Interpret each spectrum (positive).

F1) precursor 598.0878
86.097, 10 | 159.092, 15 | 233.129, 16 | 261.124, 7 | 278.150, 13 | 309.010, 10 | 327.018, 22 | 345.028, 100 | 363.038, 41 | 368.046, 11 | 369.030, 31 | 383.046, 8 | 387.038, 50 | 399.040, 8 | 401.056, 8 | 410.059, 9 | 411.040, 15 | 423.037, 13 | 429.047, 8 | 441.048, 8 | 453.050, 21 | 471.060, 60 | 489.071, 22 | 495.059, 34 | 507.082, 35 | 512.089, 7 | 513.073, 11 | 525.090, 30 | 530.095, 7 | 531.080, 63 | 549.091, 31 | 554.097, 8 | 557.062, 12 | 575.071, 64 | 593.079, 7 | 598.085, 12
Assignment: Fragments with one fitting formula: 159.092 C10H11N2+, 86.097 C5H12N+. It comes off at 304 s.

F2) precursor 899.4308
130.065, 6 = C9H8N+ | 136.076, 51 = C8H10NO+ | 146.061, 5 = C9H8NO+ | 159.092, 100 = C10H11N2+ | 169.076, 10 = C11H9N2+ | 170.060, 6 = C11H8NO+ | 181.097, 14 = C9H13N2O2+ | 187.087, 8 = C11H11N2O+ | 191.082, 12 = C10H11N2O2+ | 237.123, 8 = C12H17N2O3+ | 247.109, 5 = C13H15N2O3+ | 260.139, 19 = C12H16N6O+• | 265.119, 9 | 270.126, 7 | 273.123, 49 = C15H17N2O3+ | 288.135, 27 = C15H18N3O3+ | 290.150, 9 = C15H20N3O3+ | 301.119, 17 = C16H17N2O4+ | 301.155, 42 = C17H21N2O3+ | 318.145, 12 = C16H20N3O4+ | 318.182, 32 = C17H24N3O3+ | 374.172, 8 | 384.156, 27 = C20H22N3O5+ | 402.165, 17 | 419.227, 5 | 427.233, 7 | 436.188, 17 | 453.212, 6 | 481.209, 27 | 516.224, 5 | 542.242, 15 | 547.225, 6 = C34H31N2O5+ | 560.253, 10 | 564.246, 30 | 582.255, 20 = C24H36N7O10+ | 750.327, 22
Assignment: Ion formula probably C46H59N8O11+. Confidence 0.83. It comes off at 306 s.

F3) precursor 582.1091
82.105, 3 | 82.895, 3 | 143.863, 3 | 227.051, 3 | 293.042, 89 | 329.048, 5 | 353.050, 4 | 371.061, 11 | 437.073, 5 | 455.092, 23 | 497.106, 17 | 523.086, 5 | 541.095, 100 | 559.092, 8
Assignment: Tentative formulas, best first: C16H30N3O16P2+ (score 0.10, explains 84%). It comes off at 307 s.

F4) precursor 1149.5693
81.034, 9 = C5H5O+ | 85.029, 39 = C4H5O2+ | 95.086, 7 = C7H11+ | 97.029, 24 = C5H5O2+ | 103.040, 11 = C4H7O3+ | 109.029, 35 = C6H5O2+ | 109.101, 8 = C8H13+ | 127.039, 61 = C6H7O3+ | 135.117, 9 | 141.018, 34 = C6H5O4+ | 145.050, 27 = C6H9O4+ | 149.133, 10 | 159.029, 12 = C6H7O5+ | 163.060, 16 = C6H11O5+ | 169.050, 21 = C8H9O4+ | 177.164, 6 = C13H21+ | 187.060, 67 = C8H11O5+ | 189.164, 8 = C14H21+ | 193.159, 6 = C13H21O+ | 201.163, 12 | 203.180, 11 = C15H23+ | 205.071, 100 = C8H13O6+ | 215.180, 7 = C16H23+ | 219.174, 12 = C15H23O+ | 223.060, 8 = C11H11O5+ | 241.070, 9 = C11H13O6+ | 247.081, 11 | 263.201, 7 = C17H27O2+ | 319.103, 10 = C13H19O9+ | 381.317, 7 = C27H41O+ | 403.336, 8 = C30H43+ | 421.347, 53 = C30H45O+ | 439.357, 82 = C30H47O2+ | 457.368, 52 = C30H49O3+ | 597.380, 7 | 615.388, 7
Assignment: [M+H]+ of C55H88O25; a weak lead is CC(=O)OC1C(OC2OC(C)C(O)C(O)C2O)C(C)(C)CC2C3=CCC4C5(C)CCC(OC6OC(C(=O)O)C(O)C(OC7OC(CO)C(O)C7O)C6OC6OC(CO)C(O)C(O)C6O)C(C)(C)C5CCC4(C)C3(C)CC(O)C21CO or something close to it. Confidence 0.51. It comes off at 308 s.

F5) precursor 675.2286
99.045, 4 | 107.050, 5 = C7H7O+ | 109.029, 2 | 109.101, 2 | 127.039, 2 | 137.096, 20 = C9H13O+ | 147.081, 9 = C10H11O+ | 161.096, 57 = C11H13O+ | 163.112, 3 | 165.091, 100 = C10H13O2+ | 173.044, 3 | 179.107, 5 = C11H15O2+ | 189.091, 14 = C12H13O2+ | 197.118, 4 = C11H17O3+ | 207.102, 55 = C12H15O3+ | 225.112, 17 = C12H17O4+ | 243.065, 7 = C14H11O4+ | 271.060, 15 = C15H11O5+ | 369.155, 7 = C18H25O8+ | 387.166, 7 = C18H27O9+ | 554.005, 2
Assignment: C33H39O15+; most likely C33H38O15 as [M+H]+. No structure assigned. Confidence 0.87. It comes off at 308 s.

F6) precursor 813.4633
85.029, 19 = C4H5O2+ | 91.040, 11 = C3H7O3+ | 95.086, 12 = C7H11+ | 97.029, 9 = C5H5O2+ | 109.101, 17 = C8H13+ | 111.081, 8 = C7H11O+ | 127.040, 13 = C6H7O3+ | 135.117, 15 | 141.018, 77 = C6H5O4+ | 145.049, 19 = C6H9O4+ | 149.133, 14 | 159.029, 18 = C6H7O5+ | 163.060, 30 = C6H11O5+ | 163.149, 8 = C12H19+ | 175.149, 10 = C13H19+ | 177.165, 10 = C13H21+ | 189.164, 15 = C14H21+ | 191.181, 12 = C14H23+ | 193.160, 12 = C13H21O+ | 195.175, 9 = C13H23O+ | 201.164, 14 | 203.179, 18 = C15H23+ | 205.160, 10 = C14H21O+ | 207.175, 10 = C14H23O+ | 215.181, 12 = C16H23+ | 219.175, 21 = C15H23O+ | 231.175, 8 = C16H23O+ | 233.191, 14 = C16H25O+ | 263.201, 13 = C17H27O2+ | 381.317, 12 = C27H41O+ | 399.327, 9 = C27H43O2+ | 409.349, 9 = C29H45O+ | 421.347, 70 = C30H45O+ | 439.357, 100 = C30H47O2+ | 457.368, 83 = C30H49O3+ | 615.390, 11 = C36H55O8+ loss of C6H14O7
Assignment: [M+H]+ of C42H68O15; a weak lead is Kudzusaponin SA1, CC1(C)CC2C3=CCC4C5(C)CCC(OC6OC(C(=O)O)C(O)C(O)C6OC6OC(CO)C(O)C(O)C6O)C(C)(CO)C5CCC4(C)C3(C)CCC2(C)C(O)C1O or something close to it. Confidence 0.52. It comes off at 308 s.
Candidates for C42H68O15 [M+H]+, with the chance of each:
0.35 Kudzusaponin SA1, CC1(C)CC2C3=CCC4C5(C)CCC(OC6OC(C(=O)O)C(O)C(O)C6OC6OC(CO)C(O)C(O)C6O)C(C)(CO)C5CCC4(C)C3(C)CCC2(C)C(O)C1O
0.04 CC1(CO)CCC2(CO)C(O)CC3(C)C(=CCC4C5(C)CCC(OC6OC(C(=O)O)C(O)C(OC7OC(CO)C(O)C(O)C7O)C6O)C(C)(C)C5CCC43C)C2C1
0.04 CC1(CO)CC(O)C2(C)CCC3(C)C(=CCC4C5(C)CCC(OC6OC(C(=O)O)C(O)C(O)C6OC6OC(CO)C(O)C(O)C6O)C(C)(CO)C5CCC43C)C2C1
0.57 something else

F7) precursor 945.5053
85.029, 11 = C4H5O2+ | 91.040, 6 = C3H7O3+ | 95.086, 7 = C7H11+ | 97.029, 11 = C5H5O2+ | 109.101, 8 = C8H13+ | 111.081, 6 = C7H11O+ | 115.039, 6 = C5H7O3+ | 127.039, 8 = C6H7O3+ | 135.117, 6 | 141.018, 45 = C6H5O4+ | 145.050, 12 = C6H9O4+ | 149.133, 12 | 159.029, 11 = C6H7O5+ | 161.132, 6 = C12H17+ | 163.060, 20 = C6H11O5+ | 175.148, 7 = C13H19+ | 177.164, 8 = C13H21+ | 187.149, 6 = C14H19+ | 189.164, 10 = C14H21+ | 201.164, 11 | 203.180, 11 = C15H23+ | 205.159, 9 = C14H21O+ | 207.175, 7 = C14H23O+ | 215.179, 9 = C16H23+ | 217.194, 5 | 219.175, 9 = C15H23O+ | 233.190, 7 | 245.190, 9 = C17H25O+ | 381.315, 13 = C27H41O+ | 403.335, 12 = C30H43+ | 409.347, 6 = C29H45O+ | 421.347, 100 = C30H45O+ | 423.362, 6 = C30H47O+ | 439.357, 82 = C30H47O2+ | 457.368, 14 = C30H49O3+ | 597.378, 9 = C36H53O7+
Assignment: C47H77O19+; most likely C47H76O19 as [M+H]+. No structure assigned. Confidence 0.99. It comes off at 310 s.
Candidates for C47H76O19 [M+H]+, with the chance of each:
0.25 Kudzusaponin SA2, CC1(C)CC2C3=CCC4C5(C)CCC(OC6OC(C(=O)O)C(O)C(O)C6OC6OC(CO)C(O)C(O)C6O)C(C)(CO)C5CCC4(C)C3(C)CCC2(C)C(OC2OCC(O)C(O)C2O)C1O
0.04 CC1(C)CC2C3=CCC4C5(C)CCC(OC6OC(C(=O)O)C(O)C(O)C6O)C(C)(CO)C5CCC4(C)C3(C)CCC2(C)C(OC2OCC(O)C(OC3OC(CO)C(O)C(O)C3O)C2O)C1O
0.71 something else

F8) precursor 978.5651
71.050, 11 = C4H7O+ | 83.050, 11 = C5H7O+ | 85.029, 55 = C4H5O2+ | 95.086, 13 = C7H11+ | 109.102, 10 = C8H13+ | 111.045, 18 = C6H7O2+ | 129.055, 40 = C6H9O3+ | 135.117, 6 | 137.133, 11 = C10H17+ | 141.019, 25 = C6H5O4+ | 145.050, 12 = C6H9O4+ | 147.065, 28 = C6H11O4+ | 149.133, 12 | 159.029, 17 = C6H7O5+ | 163.061, 7 = C6H11O5+ | 163.148, 6 = C12H19+ | 175.148, 6 = C13H19+ | 177.165, 8 = C13H21+ | 187.148, 7 = C14H19+ | 189.164, 10 = C14H21+ | 191.180, 17 = C14H23+ | 203.180, 11 = C15H23+ | 205.196, 11 = C15H25+ | 215.180, 12 = C16H23+ | 233.190, 16 = C16H25O+ | 243.175, 8 = C17H23O+ | 245.190, 8 = C17H25O+ | 305.087, 9 = C12H17O9+ | 335.798, 10 | 335.835, 7 | 393.354, 6 = C29H45+ | 405.350, 18 | 411.362, 7 = C29H47O+ | 423.362, 100 = C30H47O+ | 441.374, 23 = C30H49O2+ | 745.952, 7
Assignment: Ion formula probably C48H84NO19+. Confidence 0.59. It comes off at 314 s.

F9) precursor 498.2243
124.076, 14 = C7H10NO+ | 168.066, 3 | 173.047, 4 | 174.055, 11 = C10H8NO2+ | 204.066, 3 | 269.129, 14 = C16H17N2O2+ | 297.092, 3 | 297.124, 43 = C17H17N2O3+ | 299.102, 13 = C16H15N2O4+ loss of C10H17NO3 | 313.118, 4 = C17H17N2O4+ loss of C9H15NO3 | 315.134, 8 = C17H19N2O4+ loss of C9H13NO3 | 323.103, 6 = C18H15N2O4+ loss of C8H17NO3 | 324.109, 2 | 341.113, 100 = C18H17N2O5+ loss of C8H15NO2 | 356.137, 3 | 373.141, 8 = C19H21N2O6+ loss of C7H11NO | 424.188, 14 = C23H26N3O5+ loss of C3H6O2 | 448.188, 4 = C25H26N3O5+ loss of CH6O2 | 466.198, 44 = C25H28N3O6+ loss of CH4O | 480.215, 5 = C26H30N3O6+ loss of H2O
Assignment: Ion formula probably C26H32N3O7+. Confidence 0.70. It comes off at 315 s.

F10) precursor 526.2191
140.071, 6 = C7H10NO2+ | 204.066, 6 = C11H10NO3+ | 206.083, 4 | 309.125, 5 = C18H17N2O3+ | 313.119, 17 = C17H17N2O4+ | 325.117, 18 = C15H19NO7+• | 335.104, 8 = C19H15N2O4+ loss of C8H17NO4 | 337.115, 2 | 345.145, 5 = C18H21N2O5+ loss of C9H11NO3 | 353.114, 100 = C19H17N2O5+ loss of C8H15NO3 | 354.125, 2 | 355.131, 5 = C19H19N2O5+ loss of C8H13NO3 | 357.147, 3 | 385.139, 15 = C20H21N2O6+ loss of C7H11NO2 | 421.784, 2 | 466.201, 3 | 476.185, 4 | 494.193, 41 = C26H28N3O7+ loss of CH4O
Assignment: Ion formula probably C27H32N3O8+. Confidence 0.51. It comes off at 317 s.

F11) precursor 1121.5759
85.029, 20 = C4H5O2+ | 91.039, 9 = C3H7O3+ | 95.086, 7 = C7H11+ | 97.029, 5 = C5H5O2+ | 109.102, 5 = C8H13+ | 123.118, 5 = C9H15+ | 127.039, 13 = C6H7O3+ | 135.117, 7 | 141.018, 21 = C6H5O4+ | 145.050, 29 = C6H9O4+ | 149.132, 8 | 159.029, 6 = C6H7O5+ | 161.132, 11 = C12H17+ | 162.127, 5 | 163.061, 28 = C6H11O5+ | 163.149, 5 = C12H19+ | 175.148, 5 = C13H19+ | 177.164, 10 = C13H21+ | 201.164, 9 | 203.180, 27 = C15H23+ | 205.159, 6 = C14H21O+ | 207.174, 5 | 215.180, 6 = C16H23+ | 217.196, 12 = C16H25+ | 219.174, 7 | 229.194, 7 | 247.205, 5 | 310.318, 5 | 321.079, 5 | 405.351, 26 = C30H45+ | 423.362, 100 = C30H47O+ | 441.375, 15 = C30H49O2+ | 581.387, 9 | 599.395, 20 | 655.130, 5 | 922.374, 5
Assignment: C54H89O24+; most likely C54H88O24 as [M+H]+. No structure assigned. Likely class: Prenol lipids. Confidence 0.86. It comes off at 318 s.

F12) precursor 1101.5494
85.029, 13 = C4H5O2+ | 91.040, 3 | 95.086, 4 = C7H11+ | 101.024, 6 = C4H5O3+ | 109.102, 6 = C8H13+ | 127.039, 100 = C6H7O3+ | 135.117, 3 | 141.019, 9 = C6H5O4+ | 145.050, 67 = C6H9O4+ | 147.118, 3 | 149.133, 7 | 161.133, 3 | 163.061, 4 = C6H11O5+ | 175.148, 5 = C13H19+ | 177.164, 5 = C13H21+ | 187.148, 5 = C14H19+ | 189.164, 9 = C14H21+ | 193.159, 3 | 201.164, 7 | 203.180, 5 = C15H23+ | 205.159, 10 = C14H21O+ | 207.175, 7 = C14H23O+ | 213.163, 4 | 215.180, 6 = C16H23+ | 217.196, 4 | 219.175, 4 = C15H23O+ | 233.190, 8 = C16H25O+ | 245.191, 5 = C17H25O+ | 307.105, 3 | 335.804, 5 | 335.841, 4 | 381.317, 5 = C27H41O+ | 409.346, 3 | 421.346, 30 = C30H45O+ | 439.357, 28 = C30H47O2+ | 745.975, 4
Assignment: [M+H-H2O]+ of C54H86O24; a weak lead is CC1(C)CCC2(C(=O)OC3OC(CO)C(O)C(O)C3O)CCC3(C)C(=CCC4C5(C)CCC(OC6OC(C(=O)O)C(O)C(O)C6OC6OC(CO)C(OC7OC(CO)C(O)C(O)C7O)C(O)C6O)C(C)(C)C5CCC43C)C2C1 or something close to it. Confidence 0.50. It comes off at 321 s.

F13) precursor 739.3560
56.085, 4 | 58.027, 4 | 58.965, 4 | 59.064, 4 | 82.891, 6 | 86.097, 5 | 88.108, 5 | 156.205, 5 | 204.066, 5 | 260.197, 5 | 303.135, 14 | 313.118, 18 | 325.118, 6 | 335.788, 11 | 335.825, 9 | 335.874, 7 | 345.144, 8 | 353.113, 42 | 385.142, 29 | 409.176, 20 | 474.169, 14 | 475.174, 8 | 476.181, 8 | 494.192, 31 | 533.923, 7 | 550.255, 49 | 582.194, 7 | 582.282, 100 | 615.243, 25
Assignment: Ion formula probably C35H56NaO15+. This scan alone may not settle the call. It comes off at 324 s.

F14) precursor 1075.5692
85.029, 23 = C4H5O2+ | 95.086, 5 = C7H11+ | 97.029, 7 = C5H5O2+ | 109.102, 6 = C8H13+ | 111.045, 4 = C6H7O2+ | 115.039, 7 = C5H7O3+ | 127.040, 3 | 129.055, 11 = C6H9O3+ | 135.117, 6 | 141.018, 19 = C6H5O4+ | 145.050, 3 | 147.065, 5 = C6H11O4+ | 149.133, 4 | 159.029, 6 = C6H7O5+ | 161.133, 4 = C12H17+ | 163.060, 5 = C6H11O5+ | 163.148, 5 = C12H19+ | 175.148, 4 | 177.164, 4 = C13H21+ | 189.164, 7 = C14H21+ | 191.180, 6 = C14H23+ | 201.164, 7 | 203.180, 18 = C15H23+ | 205.159, 4 | 207.174, 4 | 215.181, 4 | 217.195, 9 = C16H25+ | 229.194, 3 | 233.189, 3 | 243.211, 3 | 365.320, 6 = C27H41+ | 405.351, 27 = C30H45+ | 423.362, 100 = C30H47O+ | 441.373, 12 = C30H49O2+ | 581.385, 9 | 599.397, 12 = C36H55O7+
Assignment: [M+H]+ of C53H86O22; probably CC1OC(OC2CC(C)(C)CC3C4=CCC5C6(C)CCC(OC7OC(C(=O)O)C(O)C(O)C7OC7OC(CO)C(O)C(O)C7OC7OCC(O)C(O)C7O)C(C)(CO)C6CCC5(C)C4(C)CCC23C)C(O)C(O)C1O or a near isomer. Confidence 0.83. It comes off at 330 s.

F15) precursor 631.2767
98.050, 3 | 122.060, 7 = C7H8NO+ | 140.071, 35 = C7H10NO2+ | 146.061, 4 = C9H8NO+ | 173.047, 5 | 174.055, 16 = C10H8NO2+ | 176.070, 4 | 176.216, 3 | 190.052, 4 | 204.066, 39 = C11H10NO3+ | 206.082, 19 = C11H12NO3+ | 269.128, 16 = C13H19NO5+• | 283.108, 6 = C16H15N2O3+ | 285.124, 9 = C16H17N2O3+ | 287.139, 44 = C16H19N2O3+ | 288.347, 4 | 313.118, 62 = C17H17N2O4+ | 331.127, 16 | 345.146, 19 = C18H21N2O5+ | 390.183, 6 = C23H24N3O3+ | 399.158, 7 | 400.167, 19 = C24H22N3O3+ | 414.185, 5 | 417.170, 12 | 418.176, 10 = C24H24N3O4+ | 431.188, 4 = C27H27O5+ | 440.161, 9 = C26H22N3O4+ loss of C8H17NO4 | 441.165, 4 | 458.171, 100 = C26H24N3O5+ loss of C8H15NO3 | 459.180, 68 | 460.188, 10 = C26H26N3O5+ loss of C8H13NO3 | 474.174, 3 | 490.197, 12 = C27H28N3O6+ loss of C7H11NO2 | 491.210, 6 | 581.240, 11 = C33H33N4O6+ loss of CH6O2 | 599.250, 89 = C33H35N4O7+ loss of CH4O
Assignment: [M+H]+ of C34H38N4O8; a weak lead is C=CC1=C(C)C(=Cc2[nH]c(C3c4[nH]c(CC5NC(=O)C(C)=C5CCO)c(C)c4C(=O)C3C(=O)OC)c(CCC(=O)O)c2C)NC1=O or something close to it. Likely class: Tetrapyrroles and derivatives. Confidence 0.52. It comes off at 335 s.
Candidates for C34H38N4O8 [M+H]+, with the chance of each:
0.39 C=CC1=C(C)C(=Cc2[nH]c(C3c4[nH]c(CC5NC(=O)C(C)=C5CCO)c(C)c4C(=O)C3C(=O)OC)c(CCC(=O)O)c2C)NC1=O
0.04 C=CC1=C(C)C(c2[nH]c(C3c4[nH]c(Cc5[nH]c(C=O)c(C)c5CCO)c(C)c4C(=O)C3C(=O)OC)c(CCC(=O)O)c2C)NC1=O
0.57 something else

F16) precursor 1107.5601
85.029, 19 = C4H5O2+ | 91.040, 10 = C3H7O3+ | 95.086, 9 = C7H11+ | 97.029, 17 = C5H5O2+ | 109.102, 13 = C8H13+ | 127.039, 9 = C6H7O3+ | 133.101, 7 = C10H13+ | 135.117, 7 | 141.018, 43 = C6H5O4+ | 145.050, 24 = C6H9O4+ | 147.117, 6 = C11H15+ | 149.133, 12 | 159.029, 12 = C6H7O5+ | 163.060, 35 = C6H11O5+ | 175.149, 8 = C13H19+ | 177.163, 7 = C13H21+ | 187.148, 6 = C14H19+ | 189.164, 6 = C14H21+ | 201.164, 10 | 203.179, 13 = C15H23+ | 205.158, 6 | 215.180, 10 = C16H23+ | 217.196, 7 = C16H25+ | 243.174, 6 | 381.315, 14 = C27H41O+ | 403.336, 10 = C30H43+ | 405.349, 5 | 409.349, 12 = C29H45O+ | 411.363, 9 = C29H47O+ | 421.347, 86 = C30H45O+ | 439.357, 100 = C30H47O2+ | 457.369, 54 = C30H49O3+ | 597.380, 13 | 615.385, 8 | 728.947, 5 | 747.052, 7
Assignment: [M+H]+ of C53H86O24; a weak lead is CC1(C)CC2C3=CCC4C5(C)CCC(OC6OC(C(=O)O)C(O)C(O)C6OC6OC(CO)C(O)C(O)C6O)C(C)(CO)C5CCC4(C)C3(C)CCC2(C)C(OC2OCC(O)C(O)C2OC2OC(CO)C(O)C(O)C2O)C1O or something close to it. Confidence 0.52. It comes off at 337 s.
Candidates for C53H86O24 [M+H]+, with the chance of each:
0.24 Soyasaponin A2, CC1(C)CC2C3=CCC4C5(C)CCC(OC6OC(C(=O)O)C(O)C(O)C6OC6OC(CO)C(O)C(O)C6O)C(C)(CO)C5CCC4(C)C3(C)CCC2(C)C(OC2OCC(O)C(OC3OC(CO)C(O)C(O)C3O)C2O)C1O
0.10 CC1(C)CC2C3=CCC4C5(C)CCC(OC6OC(C(=O)O)C(O)C(O)C6OC6OC(CO)C(O)C(O)C6OC6OC(CO)C(O)C(O)C6O)C(C)(CO)C5CCC4(C)C3(C)CCC2(C)C(OC2OCC(O)C(O)C2O)C1O
0.09 CC1(C)CC2C3=CCC4C5(C)CCC(OC6OC(C(=O)O)C(O)C(O)C6OC6OC(CO)C(O)C(O)C6O)C(C)(CO)C5CCC4(C)C3(C)CCC2(C)C(OC2OCC(O)C(O)C2OC2OC(CO)C(O)C(O)C2O)C1O
0.57 something else

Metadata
Organism listed for the study: Viridiplantae
MS platform: Orbitrap Fusion
Sample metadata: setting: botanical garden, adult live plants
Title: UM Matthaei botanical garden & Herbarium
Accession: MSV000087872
